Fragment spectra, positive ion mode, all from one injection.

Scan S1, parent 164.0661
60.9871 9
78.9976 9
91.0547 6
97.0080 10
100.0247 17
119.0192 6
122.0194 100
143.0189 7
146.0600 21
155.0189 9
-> Losses from the precursor: C3H6 to 122.0194. Fragments with one fitting formula: 91.0547 C7H7+. Eluted at 360 s.

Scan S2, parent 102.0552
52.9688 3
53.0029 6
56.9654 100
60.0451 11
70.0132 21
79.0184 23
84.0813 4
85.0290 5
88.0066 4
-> Likely formula C4H7NO2 ([M+H]+, ion C4H8NO2+). Some main peaks are unassigned, so the spectrum may be mixed. Eluted at 360 s.

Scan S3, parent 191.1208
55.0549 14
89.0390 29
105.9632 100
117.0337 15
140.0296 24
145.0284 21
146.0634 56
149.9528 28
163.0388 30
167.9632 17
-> Losses from the precursor: C2H7N to 146.0634. Fragments with one fitting formula: 55.0549 C4H7+. Eluted at 361 s.

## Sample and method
Sample origin: Arabidopsis thaliana
Instrument: Q Exactive
Sample metadata: genotype: sulfotransferase 2a mutant; setting: ambient light; extract: methanol-water (1:1); time: 1 h after wounding; method: C18 reverse phase, positive ESI, Q Exactive; treatment: wounding; material: leaves
Title: Athaliana WT mutant 0-6h positive mode
